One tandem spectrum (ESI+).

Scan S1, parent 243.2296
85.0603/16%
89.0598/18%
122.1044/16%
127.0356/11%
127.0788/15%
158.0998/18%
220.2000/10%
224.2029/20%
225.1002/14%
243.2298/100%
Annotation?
Ion formula probably C15H31O2+. This scan alone may not settle the call. It comes off at 2.7 min.

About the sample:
Acquired on: maXis
This injection: run type: blank
Data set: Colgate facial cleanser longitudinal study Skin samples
